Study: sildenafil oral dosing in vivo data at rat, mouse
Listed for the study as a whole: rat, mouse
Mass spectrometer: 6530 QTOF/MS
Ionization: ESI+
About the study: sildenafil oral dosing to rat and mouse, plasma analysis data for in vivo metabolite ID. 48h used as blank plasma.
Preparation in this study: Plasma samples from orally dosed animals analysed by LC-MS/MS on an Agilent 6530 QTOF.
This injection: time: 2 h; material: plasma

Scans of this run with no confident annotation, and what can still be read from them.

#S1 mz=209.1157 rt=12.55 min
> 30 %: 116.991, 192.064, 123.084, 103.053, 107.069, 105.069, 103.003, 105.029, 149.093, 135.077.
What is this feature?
Not annotated.

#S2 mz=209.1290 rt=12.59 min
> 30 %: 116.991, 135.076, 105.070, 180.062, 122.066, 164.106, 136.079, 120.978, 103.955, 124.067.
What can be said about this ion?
Best ion formula, uncertain: C11H17N2O2+. This scan alone may not settle the call. Much of the strong signal is not assigned to this ion.

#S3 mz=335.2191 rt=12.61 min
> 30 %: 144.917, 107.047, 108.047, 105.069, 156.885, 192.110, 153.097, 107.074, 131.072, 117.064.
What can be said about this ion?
No annotation.

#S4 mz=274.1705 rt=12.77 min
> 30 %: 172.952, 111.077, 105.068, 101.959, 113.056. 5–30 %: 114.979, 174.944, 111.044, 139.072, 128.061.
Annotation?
Unassigned.

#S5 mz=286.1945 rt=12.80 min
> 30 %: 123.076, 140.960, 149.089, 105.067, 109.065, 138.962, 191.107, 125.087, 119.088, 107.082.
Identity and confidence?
Small ions: 109.065 C7H9O+.

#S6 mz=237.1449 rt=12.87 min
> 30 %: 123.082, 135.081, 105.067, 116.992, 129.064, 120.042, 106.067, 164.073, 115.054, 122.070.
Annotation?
Unknown.

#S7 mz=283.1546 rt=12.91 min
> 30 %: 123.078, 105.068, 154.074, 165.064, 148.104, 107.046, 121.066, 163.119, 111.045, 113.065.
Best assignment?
Best ion formula, uncertain: C15H23O5+. This scan alone may not settle the call. Much of the strong signal is not assigned to this ion.

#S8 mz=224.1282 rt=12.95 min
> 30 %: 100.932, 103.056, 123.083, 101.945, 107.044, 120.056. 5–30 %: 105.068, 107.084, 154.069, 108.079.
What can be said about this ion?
Best ion formula, uncertain: C12H18NO3+. Much of the strong signal is not assigned to this ion.

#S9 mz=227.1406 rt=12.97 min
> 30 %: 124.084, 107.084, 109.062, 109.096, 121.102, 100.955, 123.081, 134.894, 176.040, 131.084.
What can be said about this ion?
No confident match or formula.

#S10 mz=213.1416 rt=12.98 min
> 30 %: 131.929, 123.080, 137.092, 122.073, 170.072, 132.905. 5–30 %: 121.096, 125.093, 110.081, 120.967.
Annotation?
No confident match or formula.

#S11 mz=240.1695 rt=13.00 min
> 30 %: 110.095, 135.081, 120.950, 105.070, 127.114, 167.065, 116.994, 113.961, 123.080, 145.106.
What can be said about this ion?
Small ions: 105.070 C8H9+.

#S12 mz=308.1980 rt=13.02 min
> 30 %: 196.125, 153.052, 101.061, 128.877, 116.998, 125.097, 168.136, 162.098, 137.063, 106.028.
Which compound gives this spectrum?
Best ion formula, uncertain: C16H26N3O3+. This scan alone may not settle the call. Much of the strong signal is not assigned to this ion.

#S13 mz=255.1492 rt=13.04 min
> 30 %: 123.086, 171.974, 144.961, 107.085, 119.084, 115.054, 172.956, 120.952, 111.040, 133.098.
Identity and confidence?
Small ions: 107.085 C8H11+.

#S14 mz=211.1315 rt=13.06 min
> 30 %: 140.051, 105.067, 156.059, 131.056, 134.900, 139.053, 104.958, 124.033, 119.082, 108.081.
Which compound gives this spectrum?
Unassigned.

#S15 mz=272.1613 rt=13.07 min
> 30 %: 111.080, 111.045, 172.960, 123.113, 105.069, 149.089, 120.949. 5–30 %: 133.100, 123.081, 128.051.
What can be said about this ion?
Small ions: 111.080 C7H11O+.

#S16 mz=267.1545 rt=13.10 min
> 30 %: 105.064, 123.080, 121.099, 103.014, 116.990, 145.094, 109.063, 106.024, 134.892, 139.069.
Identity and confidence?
No confident match or formula.

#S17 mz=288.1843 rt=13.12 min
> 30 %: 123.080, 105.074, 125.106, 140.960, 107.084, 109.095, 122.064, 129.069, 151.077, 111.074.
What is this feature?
Not annotated.

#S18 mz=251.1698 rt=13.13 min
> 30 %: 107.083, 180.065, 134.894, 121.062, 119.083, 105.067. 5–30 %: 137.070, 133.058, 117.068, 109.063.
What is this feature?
No confident match or formula.

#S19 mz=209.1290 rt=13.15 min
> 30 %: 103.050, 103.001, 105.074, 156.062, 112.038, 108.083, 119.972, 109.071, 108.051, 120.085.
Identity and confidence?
Best ion formula, uncertain: C11H17N2O2+. This scan alone may not settle the call. Much of the strong signal is not assigned to this ion.

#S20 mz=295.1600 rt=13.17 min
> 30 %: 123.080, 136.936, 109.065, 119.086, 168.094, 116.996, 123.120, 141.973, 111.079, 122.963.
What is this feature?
No confident match or formula.

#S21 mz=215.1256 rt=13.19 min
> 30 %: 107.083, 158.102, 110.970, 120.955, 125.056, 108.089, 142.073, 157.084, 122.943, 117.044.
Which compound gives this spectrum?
Unknown.

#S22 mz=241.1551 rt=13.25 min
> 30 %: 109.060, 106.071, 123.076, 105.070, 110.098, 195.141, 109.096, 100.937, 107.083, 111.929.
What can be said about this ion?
Small ions: 105.070 C8H9+.

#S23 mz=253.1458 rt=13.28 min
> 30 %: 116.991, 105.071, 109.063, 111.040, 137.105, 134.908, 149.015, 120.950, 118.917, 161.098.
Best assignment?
No confident match or formula.

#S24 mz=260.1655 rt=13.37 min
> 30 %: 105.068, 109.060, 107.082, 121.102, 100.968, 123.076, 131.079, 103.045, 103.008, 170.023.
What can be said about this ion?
Small ions: 121.102 C9H13+.

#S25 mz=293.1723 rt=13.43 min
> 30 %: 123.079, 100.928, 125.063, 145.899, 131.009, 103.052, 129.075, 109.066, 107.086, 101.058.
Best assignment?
Small ions: 107.086 C8H11+.

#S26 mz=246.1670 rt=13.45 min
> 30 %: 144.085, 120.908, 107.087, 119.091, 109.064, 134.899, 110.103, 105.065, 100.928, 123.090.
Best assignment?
No confident match or formula.

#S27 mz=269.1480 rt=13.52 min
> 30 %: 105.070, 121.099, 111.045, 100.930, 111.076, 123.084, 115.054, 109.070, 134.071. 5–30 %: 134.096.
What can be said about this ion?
Small ions: 105.070 C8H9+.

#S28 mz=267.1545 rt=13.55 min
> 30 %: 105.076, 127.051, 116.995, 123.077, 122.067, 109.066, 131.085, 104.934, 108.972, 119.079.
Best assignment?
No annotation.

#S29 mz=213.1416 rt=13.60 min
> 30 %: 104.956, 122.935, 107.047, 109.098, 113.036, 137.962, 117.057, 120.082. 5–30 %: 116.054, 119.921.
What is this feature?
No annotation.

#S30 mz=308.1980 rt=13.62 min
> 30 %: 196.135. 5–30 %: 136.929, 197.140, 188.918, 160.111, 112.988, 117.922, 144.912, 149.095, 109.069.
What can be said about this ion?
No annotation.
